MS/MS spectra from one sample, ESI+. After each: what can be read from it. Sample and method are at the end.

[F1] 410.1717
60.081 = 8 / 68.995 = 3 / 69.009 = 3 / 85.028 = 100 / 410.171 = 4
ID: Low-mass fragments fit 85.028 C4H5O2+, 60.081 C3H10N+. Often a marker: 85.028 (the acylcarnitine marker); isomers are possible.

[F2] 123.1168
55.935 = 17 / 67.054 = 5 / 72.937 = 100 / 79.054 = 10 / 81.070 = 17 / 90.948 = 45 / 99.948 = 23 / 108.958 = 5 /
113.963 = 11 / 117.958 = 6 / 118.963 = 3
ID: Ion formula probably C9H15+. The call may need more than this one scan. Much of the strong signal is not assigned to this ion.

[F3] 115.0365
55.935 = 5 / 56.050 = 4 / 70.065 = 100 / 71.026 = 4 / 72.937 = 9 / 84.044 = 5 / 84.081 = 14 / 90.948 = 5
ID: Unassigned.

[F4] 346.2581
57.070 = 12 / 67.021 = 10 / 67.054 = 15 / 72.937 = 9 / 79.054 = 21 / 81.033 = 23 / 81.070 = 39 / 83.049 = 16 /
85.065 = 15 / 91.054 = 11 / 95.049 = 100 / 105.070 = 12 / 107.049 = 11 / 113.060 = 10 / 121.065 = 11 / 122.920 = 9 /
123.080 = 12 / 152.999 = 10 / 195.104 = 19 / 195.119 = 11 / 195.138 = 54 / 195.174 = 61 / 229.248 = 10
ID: Formula candidates: C18H36NO5+ (score 0.37, explains 76%). Low-mass fragments fit 123.080 C8H11O+, 121.065 C8H9O+, 113.060 C6H9O2+, 107.049 C7H7O+, 105.070 C8H9+, 95.049 C6H7O+, 91.054 C7H7+, 85.065 C5H9O+, 83.049 C5H7O+, 81.070 C6H9+, 81.033 C5H5O+, 79.054 C6H7+, 67.054 C5H7+, 57.070 C4H9+.

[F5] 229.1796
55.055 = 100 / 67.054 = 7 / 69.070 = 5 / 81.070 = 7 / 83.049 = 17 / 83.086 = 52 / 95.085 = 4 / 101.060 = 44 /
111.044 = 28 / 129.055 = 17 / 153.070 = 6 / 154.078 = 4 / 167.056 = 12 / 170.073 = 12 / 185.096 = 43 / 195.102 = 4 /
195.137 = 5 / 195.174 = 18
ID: Ion C13H25O3+, likely [M+H]+ of C13H24O3; structure open.
Chance of each structure for C13H24O3 [M+H]+: menthyl lactate, CC1CCC(C(C)C)C(OC(=O)C(C)O)C1, p=35%; 8-hydroxyoctyl 2-methylbut-2-enoate, CC=C(C)C(=O)OCCCCCCCCO, p=17%; 1-hydroxyoctyl 3-methylbut-2-enoate, CCCCCCCC(O)OC(=O)C=C(C)C, p=4%; other, p=44%
Peak assignments: m/z 55.055 C4H7+; m/z 67.054 C5H7+; m/z 69.070 C5H9+; m/z 81.070 C6H9+; m/z 83.049 C5H7O+; m/z 83.086 C6H11+; m/z 95.085 C7H11+; m/z 101.060 C5H9O2+; m/z 111.044 C6H7O2+; m/z 129.055 C6H9O3+; m/z 195.137 C12H19O2+

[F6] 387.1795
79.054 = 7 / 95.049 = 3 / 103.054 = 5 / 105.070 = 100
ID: Ion formula probably C22H27O6+.
Peak assignments: m/z 79.054 C6H7+; m/z 103.054 C8H7+; m/z 105.070 C8H9+

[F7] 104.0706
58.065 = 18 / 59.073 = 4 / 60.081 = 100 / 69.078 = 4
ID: Ion C4H10NO2+, likely [M+H]+ of C4H9NO2; structure open.
Peak assignments: m/z 58.065 C3H8N+; m/z 60.081 C3H10N+

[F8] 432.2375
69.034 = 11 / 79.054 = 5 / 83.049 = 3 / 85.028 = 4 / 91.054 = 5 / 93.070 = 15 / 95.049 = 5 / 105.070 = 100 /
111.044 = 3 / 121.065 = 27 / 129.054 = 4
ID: Ion formula probably C24H34NO6+.
Peak assignments: m/z 69.034 C4H5O+; m/z 79.054 C6H7+; m/z 91.054 C7H7+; m/z 93.070 C7H9+; m/z 95.049 C6H7O+; m/z 105.070 C8H9+; m/z 121.065 C8H9O+
